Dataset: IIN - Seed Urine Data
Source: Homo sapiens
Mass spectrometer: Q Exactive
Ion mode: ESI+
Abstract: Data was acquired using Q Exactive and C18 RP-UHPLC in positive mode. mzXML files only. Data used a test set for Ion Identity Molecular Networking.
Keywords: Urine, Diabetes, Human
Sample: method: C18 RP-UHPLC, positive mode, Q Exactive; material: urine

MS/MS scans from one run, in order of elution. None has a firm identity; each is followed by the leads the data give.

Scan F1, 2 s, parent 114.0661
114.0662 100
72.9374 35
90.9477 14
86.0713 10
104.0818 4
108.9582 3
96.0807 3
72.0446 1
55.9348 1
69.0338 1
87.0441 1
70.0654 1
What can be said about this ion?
Composition C4H8N3O+; not identified further. This scan alone may not settle the call.

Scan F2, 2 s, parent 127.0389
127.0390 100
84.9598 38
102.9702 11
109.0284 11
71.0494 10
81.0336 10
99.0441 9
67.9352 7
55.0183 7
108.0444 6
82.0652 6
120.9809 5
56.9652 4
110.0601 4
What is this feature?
Composition C6H7O3+; not identified further. This scan alone may not settle the call.

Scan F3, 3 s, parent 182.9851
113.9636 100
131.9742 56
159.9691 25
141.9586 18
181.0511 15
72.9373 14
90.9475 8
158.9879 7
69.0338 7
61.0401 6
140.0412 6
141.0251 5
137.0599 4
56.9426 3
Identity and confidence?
Reads as inorganic or metal-containing ion.

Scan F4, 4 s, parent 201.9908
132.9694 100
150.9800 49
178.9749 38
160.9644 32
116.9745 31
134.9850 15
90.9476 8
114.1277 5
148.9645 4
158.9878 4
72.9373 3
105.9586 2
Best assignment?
Reads as inorganic or metal-containing ion.

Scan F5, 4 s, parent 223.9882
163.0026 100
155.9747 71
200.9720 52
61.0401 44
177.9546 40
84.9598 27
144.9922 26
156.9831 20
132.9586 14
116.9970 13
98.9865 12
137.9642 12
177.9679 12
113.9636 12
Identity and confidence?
Reads as inorganic or metal-containing ion. This scan alone may not settle the call.

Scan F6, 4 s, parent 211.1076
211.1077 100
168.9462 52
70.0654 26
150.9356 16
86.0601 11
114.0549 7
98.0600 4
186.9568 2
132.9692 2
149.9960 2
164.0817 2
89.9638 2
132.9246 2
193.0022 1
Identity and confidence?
C10H15N2O3+; most likely C10H14N2O3 as [M+H]+. No structure assigned.

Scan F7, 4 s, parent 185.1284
126.0913 100 C7H12NO+ loss of C2H5NO
84.9597 40
163.0026 29
125.1072 28 C7H13N2+ loss of C2H4O2
135.0075 17
185.1282 16 C9H17N2O2+ (precursor)
143.1179 13 C7H15N2O+ loss of C2H2O
116.9971 13
102.9702 11
98.0599 10 C5H8NO+ loss of C4H9NO
98.9866 8
144.9921 7
120.9807 6
100.0756 6 C5H10NO+ loss of C4H7NO
Which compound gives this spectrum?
C9H17N2O2+; most likely C9H16N2O2 as [M+H]+. No structure assigned.
Structure candidates for C9H16N2O2 [M+H]+, most likely first: N-[3-(2-oxopyrrolidin-1-yl)propyl]acetamide, CC(=O)NCCCN1CCCC1=O: 46%; something else: 54%

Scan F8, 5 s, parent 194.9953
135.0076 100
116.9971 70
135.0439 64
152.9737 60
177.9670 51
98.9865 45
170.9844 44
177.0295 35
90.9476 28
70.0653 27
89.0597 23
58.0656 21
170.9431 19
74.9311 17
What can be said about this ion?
Likely calcium adduct ion: CaC2H8N4O2Cl+.

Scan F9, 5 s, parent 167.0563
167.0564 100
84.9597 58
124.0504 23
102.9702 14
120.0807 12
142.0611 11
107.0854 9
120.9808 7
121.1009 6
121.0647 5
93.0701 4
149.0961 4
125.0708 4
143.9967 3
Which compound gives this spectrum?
C6H7N4O2+; most likely C6H6N4O2 as [M+H]+. No structure assigned.

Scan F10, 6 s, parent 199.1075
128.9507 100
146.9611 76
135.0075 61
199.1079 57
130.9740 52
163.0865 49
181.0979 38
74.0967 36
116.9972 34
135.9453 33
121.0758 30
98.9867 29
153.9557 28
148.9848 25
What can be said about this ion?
Composition C9H15N2O3+; not identified further. This scan alone may not settle the call. Some main peaks are unassigned, so the spectrum may be mixed.

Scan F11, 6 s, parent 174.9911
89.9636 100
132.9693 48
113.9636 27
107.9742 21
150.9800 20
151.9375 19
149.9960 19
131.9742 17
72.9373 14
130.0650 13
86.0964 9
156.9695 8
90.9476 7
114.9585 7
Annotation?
Reads as inorganic or metal-containing ion.

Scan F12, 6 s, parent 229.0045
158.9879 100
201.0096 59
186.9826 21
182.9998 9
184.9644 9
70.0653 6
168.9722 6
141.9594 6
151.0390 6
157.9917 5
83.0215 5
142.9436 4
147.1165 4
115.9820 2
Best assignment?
Precursor loses CO to 201.0096. Formula: undetermined. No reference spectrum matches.

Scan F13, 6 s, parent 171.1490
171.1491 100 C9H19N2O+ (precursor)
100.0756 89 C5H10NO+ loss of C4H9N
148.9768 68
89.0709 45 C3H9N2O+ loss of C6H10
72.0446 32 C3H6NO+ loss of C6H13N
130.9660 28
125.9609 17
111.0438 14
97.0646 13 C6H9O+ loss of C3H10N2
154.0865 13
89.9400 12
126.0914 12 C7H12NO+ loss of C2H7N
83.0856 11 C6H11+ loss of C3H8N2O
125.0598 10
What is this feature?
C9H19N2O+; most likely C9H18N2O as [M+H]+. No structure assigned.

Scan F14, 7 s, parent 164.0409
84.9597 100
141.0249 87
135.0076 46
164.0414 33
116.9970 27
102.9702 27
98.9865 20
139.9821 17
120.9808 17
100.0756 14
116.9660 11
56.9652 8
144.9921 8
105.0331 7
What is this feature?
Formula: undetermined. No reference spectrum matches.

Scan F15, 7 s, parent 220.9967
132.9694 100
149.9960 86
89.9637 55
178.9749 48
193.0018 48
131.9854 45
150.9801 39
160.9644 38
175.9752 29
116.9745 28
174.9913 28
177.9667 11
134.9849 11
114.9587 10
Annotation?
Reads as inorganic or metal-containing ion.

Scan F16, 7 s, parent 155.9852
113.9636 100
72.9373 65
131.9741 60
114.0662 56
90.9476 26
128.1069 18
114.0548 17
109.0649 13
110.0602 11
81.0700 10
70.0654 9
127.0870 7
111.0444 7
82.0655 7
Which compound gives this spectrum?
Likely iron adduct ion: FeC3H6N3O+.

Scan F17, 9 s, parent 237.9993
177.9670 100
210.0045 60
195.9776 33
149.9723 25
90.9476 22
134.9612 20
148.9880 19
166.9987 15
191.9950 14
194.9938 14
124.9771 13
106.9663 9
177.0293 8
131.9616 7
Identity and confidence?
Reads as inorganic or metal-containing ion.

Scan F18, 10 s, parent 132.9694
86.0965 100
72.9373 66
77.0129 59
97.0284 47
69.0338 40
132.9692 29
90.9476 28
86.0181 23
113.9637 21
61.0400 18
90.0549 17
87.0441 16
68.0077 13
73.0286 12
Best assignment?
Formula: undetermined. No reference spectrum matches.

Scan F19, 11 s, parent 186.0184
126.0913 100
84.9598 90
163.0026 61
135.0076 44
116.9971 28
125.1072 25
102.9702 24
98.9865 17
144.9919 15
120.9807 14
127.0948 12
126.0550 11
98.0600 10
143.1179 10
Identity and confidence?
Formula: undetermined. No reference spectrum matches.

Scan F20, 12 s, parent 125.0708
125.0709 100 C6H9N2O+ (precursor)
97.0760 26 C5H9N2+ loss of CO
96.0681 23
84.9597 18
108.0443 7 C6H6NO+ loss of NH3
102.9702 4
66.0341 4 C4H4N+ loss of C2H5NO
80.0495 3 C5H6N+ loss of CH3NO
120.9808 3
95.0603 3 C5H7N2+ loss of CH2O
84.0445 3 C4H6NO+ loss of C2H3N
82.0653 2 C5H8N+ loss of HNCO
56.9652 1
96.0444 1 C5H6NO+ loss of CH3N
Annotation?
C6H9N2O+; most likely C6H8N2O as [M+H]+. No structure assigned.

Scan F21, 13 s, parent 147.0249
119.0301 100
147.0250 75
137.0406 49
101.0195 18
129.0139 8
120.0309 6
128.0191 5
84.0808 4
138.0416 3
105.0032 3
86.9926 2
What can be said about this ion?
Likely magnesium adduct ion: MgC2H7N2O4+.

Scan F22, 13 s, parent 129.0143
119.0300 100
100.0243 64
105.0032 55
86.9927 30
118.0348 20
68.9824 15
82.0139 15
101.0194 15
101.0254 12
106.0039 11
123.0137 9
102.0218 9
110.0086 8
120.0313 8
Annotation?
Likely magnesium adduct ion: MgC2H5N2O3+.

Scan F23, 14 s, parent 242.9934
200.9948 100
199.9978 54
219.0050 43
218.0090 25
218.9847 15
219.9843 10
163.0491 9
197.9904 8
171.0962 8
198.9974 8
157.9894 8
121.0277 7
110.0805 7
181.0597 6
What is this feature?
Reads as inorganic or metal-containing ion. This scan alone may not settle the call.

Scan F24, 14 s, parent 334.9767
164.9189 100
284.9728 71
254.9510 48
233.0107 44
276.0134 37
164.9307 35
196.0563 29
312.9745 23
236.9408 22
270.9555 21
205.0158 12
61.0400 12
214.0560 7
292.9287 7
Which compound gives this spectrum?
Reads as inorganic or metal-containing ion.

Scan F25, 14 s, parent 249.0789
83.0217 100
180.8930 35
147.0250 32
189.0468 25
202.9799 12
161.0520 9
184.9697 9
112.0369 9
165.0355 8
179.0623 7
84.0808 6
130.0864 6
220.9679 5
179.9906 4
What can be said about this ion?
Fragments with one fitting formula: 84.0808 C5H10N+. Formula: undetermined. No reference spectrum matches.

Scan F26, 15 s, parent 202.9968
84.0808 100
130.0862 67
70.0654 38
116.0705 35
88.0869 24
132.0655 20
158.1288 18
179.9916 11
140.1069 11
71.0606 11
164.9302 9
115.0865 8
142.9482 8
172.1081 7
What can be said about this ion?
Formula: undetermined. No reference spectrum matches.

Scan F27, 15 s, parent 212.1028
212.1026 100 C9H14N3O3+ (precursor)
109.0760 81 C6H9N2+
170.0922 33 C7H12N3O2+ loss of C2H2O
166.0973 26 C8H12N3O+ loss of CH2O2
167.0792 19
168.1129 16 C8H14N3O+ loss of CO2
153.0655 16 C7H9N2O2+ loss of C2H5NO
124.0871 15 C6H10N3+ loss of C3H4O3
96.0679 13
150.0661 10 C7H8N3O+ loss of C2H6O2
152.0685 10
194.0921 10 C9H12N3O2+ loss of H2O
138.0546 8 C7H8NO2+ loss of C2H6N2O
70.0654 8 C4H8N+
Identity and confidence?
Tentatively N-Acetyl-3-methylhistidine, CC(=O)NC(Cc1cncn1C)C(=O)O (C9H13N3O3, [M+H]+). Class: Carboxylic acids and derivatives.
Structure candidates for C9H13N3O3 [M+H]+, most likely first: N-Acetyl-3-methylhistidine, CC(=O)NC(Cc1cncn1C)C(=O)O: 67%; N-Acetyl-1-methyl-histidine, CC(=O)NC(Cc1cn(C)cn1)C(=O)O: 7%; something else: 26%

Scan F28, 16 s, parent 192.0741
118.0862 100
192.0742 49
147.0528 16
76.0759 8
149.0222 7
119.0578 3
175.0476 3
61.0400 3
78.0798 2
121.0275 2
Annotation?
Composition C7H11N3NaO2+; not identified further. Some main peaks are unassigned, so the spectrum may be mixed.

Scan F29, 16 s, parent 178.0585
178.0587 100 C6H9N3NaO2+ (precursor)
136.0481 54 C4H7N3NaO+ loss of C2H2O
133.0371 23 C5H6N2NaO+ loss of CH3NO
102.0913 7
137.0521 6
118.9716 5
161.0520 5
160.0969 3
62.9821 3
155.0072 3
159.9979 2
136.9960 2
114.0373 2
118.0462 2
Identity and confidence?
[M+Na]+ of C6H9N3O2, probably histidine, NC(Cc1c[nH]cn1)C(=O)O. Class: Carboxylic acids and derivatives.
Structure candidates for C6H9N3O2 [M+Na]+, most likely first: histidine, NC(Cc1c[nH]cn1)C(=O)O: 79%; NC(Cc1cn2n1C2)C(=O)O: 3%; something else: 18%
